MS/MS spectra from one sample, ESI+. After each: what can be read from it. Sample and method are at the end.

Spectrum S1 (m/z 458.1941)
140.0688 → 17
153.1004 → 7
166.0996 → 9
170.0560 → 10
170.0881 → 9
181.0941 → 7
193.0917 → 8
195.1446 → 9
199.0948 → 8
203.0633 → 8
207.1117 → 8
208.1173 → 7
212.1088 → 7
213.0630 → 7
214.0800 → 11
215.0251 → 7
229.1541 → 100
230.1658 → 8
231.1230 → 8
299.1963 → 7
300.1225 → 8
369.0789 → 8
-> Unassigned. Observed at 8.1 min.

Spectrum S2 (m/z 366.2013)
139.0487 → 38
140.0326 → 12
207.1124 → 100 = C11H15N2O2+ (C7H13NO3 lost)
208.1144 → 9
245.1071 → 3
268.1295 → 4
-> C18H28N3O5+; most likely C18H27N3O5 as [M+H]+. No structure assigned. Class: Carboxylic acids and derivatives. A better scan would help confirm this. Observed at 7.7 min.

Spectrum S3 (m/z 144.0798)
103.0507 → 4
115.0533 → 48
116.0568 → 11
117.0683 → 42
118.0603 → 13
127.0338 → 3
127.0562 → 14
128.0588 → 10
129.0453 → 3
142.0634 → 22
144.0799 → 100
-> Ion formula C10H10N+; adduct and structure open. A better scan would help confirm this. Observed at 7.9 min.

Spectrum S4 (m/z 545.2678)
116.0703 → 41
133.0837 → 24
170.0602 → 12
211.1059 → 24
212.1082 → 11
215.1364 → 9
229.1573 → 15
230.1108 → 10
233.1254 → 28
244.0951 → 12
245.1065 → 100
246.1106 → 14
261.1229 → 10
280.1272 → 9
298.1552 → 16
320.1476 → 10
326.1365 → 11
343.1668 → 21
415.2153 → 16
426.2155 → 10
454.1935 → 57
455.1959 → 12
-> Fragments with one fitting formula: 116.0703 C5H10NO2+. Observed at 7.7 min.

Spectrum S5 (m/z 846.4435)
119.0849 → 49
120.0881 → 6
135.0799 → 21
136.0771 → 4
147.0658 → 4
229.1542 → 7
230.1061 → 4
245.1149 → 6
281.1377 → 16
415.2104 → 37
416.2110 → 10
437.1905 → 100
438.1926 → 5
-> Fragments with one fitting formula: 135.0799 C9H11O+, 119.0849 C9H11+. Observed at 7.6 min.

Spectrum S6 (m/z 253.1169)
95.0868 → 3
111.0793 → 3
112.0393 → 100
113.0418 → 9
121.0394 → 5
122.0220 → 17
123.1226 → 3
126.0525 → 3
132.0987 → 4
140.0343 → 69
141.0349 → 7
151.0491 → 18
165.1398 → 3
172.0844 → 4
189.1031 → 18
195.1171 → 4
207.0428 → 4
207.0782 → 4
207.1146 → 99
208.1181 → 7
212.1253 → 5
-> Fragments with one fitting formula: 140.0343 C6H6NO3+, 112.0393 C5H6NO2+. Observed at 7.9 min.

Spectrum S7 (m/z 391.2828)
121.0999 → 7 = C9H13+
133.1001 → 10 = C10H13+
135.1157 → 6 = C10H15+
136.0773 → 5
137.0934 → 5
145.1004 → 7 = C11H13+
147.1142 → 7
149.1274 → 5
159.1165 → 20 = C12H15+
161.1322 → 6 = C12H17+
174.1264 → 6
175.1088 → 5
177.1270 → 6 = C12H17O+
188.1413 → 4
195.1363 → 6
199.1453 → 7
235.1686 → 8 = C15H23O2+ (C9H16O2 lost)
295.2072 → 5
337.2480 → 7
355.2625 → 15 = C24H35O2+ (2 H2O lost)
373.2721 → 100 = C24H37O3+ (H2O lost)
374.2773 → 20
-> [M+H]+ of C24H38O4; a weak lead is CC(CCC(=O)O)C1CCC2C3CC(=O)C4CC(O)CCC4(C)C3CCC12C or something close to it. Class: Steroids and steroid derivatives. Observed at 7.7 min.
Structure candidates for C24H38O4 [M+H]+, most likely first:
- CC(CCC(=O)O)C1CCC2C3CC(=O)C4CC(O)CCC4(C)C3CCC12C, p=0.27
- 3a,7k-chenodeoxy-cholic-acid, CC(CCC(=O)O)C1CCC2C3C(=O)CC4CC(O)CCC4(C)C3CCC12C, p=0.06
- 3beta-Hydroxy-11-oxo-5beta-cholan-24-oic Acid, CC(CCC(=O)O)C1CCC2C3CCC4CC(O)CCC4(C)C3C(=O)CC12C, p=0.04
- not listed, p=0.63

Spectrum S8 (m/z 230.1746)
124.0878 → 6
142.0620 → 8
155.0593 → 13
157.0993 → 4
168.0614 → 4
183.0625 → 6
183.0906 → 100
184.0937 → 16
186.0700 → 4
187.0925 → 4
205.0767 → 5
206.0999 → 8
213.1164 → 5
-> Best ion formula, uncertain: C12H24NO3+. Much of the strong signal is not assigned to this ion. Observed at 8.2 min.

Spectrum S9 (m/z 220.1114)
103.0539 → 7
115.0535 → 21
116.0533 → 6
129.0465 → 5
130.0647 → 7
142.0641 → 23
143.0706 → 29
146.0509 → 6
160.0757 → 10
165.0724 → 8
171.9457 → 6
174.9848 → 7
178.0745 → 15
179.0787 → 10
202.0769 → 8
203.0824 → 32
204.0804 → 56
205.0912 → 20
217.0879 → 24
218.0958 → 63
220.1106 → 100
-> Best ion formula, uncertain: C16H14N+. This spectrum alone may not be enough to confirm it. Observed at 8.3 min.

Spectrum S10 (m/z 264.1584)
103.0541 → 4
120.0796 → 100 = C8H10N+ (C7H12O3 lost)
121.0833 → 13
166.0858 → 11 = C9H12NO2+ (C6H10O lost)
171.0625 → 5
-> Best ion formula, uncertain: C15H22NO3+. This spectrum alone may not be enough to confirm it. Observed at 7.6 min.
Structure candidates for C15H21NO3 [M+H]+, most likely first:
- Phe-C6:0, CCCCCC(=O)NC(Cc1ccccc1)C(=O)O, p=0.15
- 2-(4-methylpentanoylamino)-3-phenylpropanoic acid, CC(C)CCC(=O)NC(Cc1ccccc1)C(=O)O, p=0.04
- not listed, p=0.81

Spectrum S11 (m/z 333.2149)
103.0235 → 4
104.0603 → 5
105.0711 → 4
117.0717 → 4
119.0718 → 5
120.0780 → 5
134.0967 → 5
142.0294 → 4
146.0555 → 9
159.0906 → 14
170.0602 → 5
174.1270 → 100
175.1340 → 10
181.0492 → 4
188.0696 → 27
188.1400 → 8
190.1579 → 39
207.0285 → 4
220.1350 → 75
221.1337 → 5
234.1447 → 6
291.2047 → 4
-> Fragments with one fitting formula: 174.1270 C12H16N+, 159.0906 C10H11N2+. Observed at 8.1 min.

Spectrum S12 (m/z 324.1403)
95.0873 → 12
101.0231 → 11 = C4H5O3+
115.0379 → 46 = C5H7O3+
116.0438 → 6
121.1019 → 5
123.1171 → 100 = C9H15+
124.1195 → 8
136.1137 → 6
137.0578 → 5 = C6H10NaO2+ (C8H13NO4 lost)
155.0312 → 69 = C5H8NaO4+ (C9H15NO2 lost)
178.1206 → 7 = C9H17NNaO+ (C5H6O5 lost)
185.0694 → 18
195.0570 → 5
209.1245 → 5
213.0632 → 11 = C9H11NO5+•
276.1892 → 4
277.1390 → 74
278.1434 → 15
279.1146 → 13
279.1507 → 6
280.1260 → 6
324.1415 → 4 = precursor
-> C14H23NNaO6+; most likely C14H23NO6 as [M+Na]+. No structure assigned. Observed at 7.6 min.

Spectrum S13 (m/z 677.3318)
130.0532 → 7
147.0760 → 6
170.0608 → 7
199.1078 → 6 = C12H16NaO+
211.1782 → 12
215.1411 → 5
220.1543 → 7
229.1526 → 9
239.1095 → 7
239.1751 → 33
244.1273 → 50
245.0913 → 6
245.1360 → 10 = C10H22NaO5+
336.2281 → 12 = C20H32O4+•
339.2497 → 21 = C18H36NaO4+
361.0741 → 6
362.1331 → 5
515.1734 → 6
515.2792 → 97 = C24H44NaO10+ (C6H10O5 lost)
516.2880 → 43
517.2842 → 7
677.3340 → 100 = precursor
-> C30H54NaO15+; most likely C30H54O15 as [M+Na]+. No structure assigned. A better scan would help confirm this. Observed at 8.3 min.

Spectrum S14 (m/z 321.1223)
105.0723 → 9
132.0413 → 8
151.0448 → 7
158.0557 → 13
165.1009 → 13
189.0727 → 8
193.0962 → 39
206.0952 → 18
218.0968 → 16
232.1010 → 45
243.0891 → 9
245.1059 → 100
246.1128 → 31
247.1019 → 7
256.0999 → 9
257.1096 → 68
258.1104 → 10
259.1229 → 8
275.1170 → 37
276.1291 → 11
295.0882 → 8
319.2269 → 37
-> C19H17N2O3+; most likely C19H16N2O3 as [M+H]+. No structure assigned. Observed at 8.3 min.

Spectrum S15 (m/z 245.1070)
105.0378 → 4
109.0878 → 5
111.0694 → 5
124.0863 → 6
128.0691 → 5
130.0656 → 14 = C9H8N+ (C8H5N lost)
141.0452 → 4 = C9H5N2+ (C8H8 lost)
154.0737 → 6
172.1172 → 5
182.0885 → 7
184.0688 → 4
184.1025 → 4
185.0776 → 5
189.1174 → 5
191.0834 → 8
195.0583 → 5
205.1034 → 5
206.0876 → 5
217.0859 → 63
218.0958 → 86 = C16H12N+ (HCN lost)
243.0950 → 11
245.1069 → 100 = precursor
-> C17H13N2+; most likely C17H12N2 as [M+H]+. No structure assigned. A better scan would help confirm this. Observed at 7.8 min.

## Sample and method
Organism: Cutibacterium acnes
Mass spectrometer: maXis
Strain: KPA171202
Treatment: monoculture
Method: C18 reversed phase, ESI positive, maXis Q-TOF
Setting: anaerobic culture
Material: culture supernatant XAD16 extract
Medium: BHI liquid medium
Study: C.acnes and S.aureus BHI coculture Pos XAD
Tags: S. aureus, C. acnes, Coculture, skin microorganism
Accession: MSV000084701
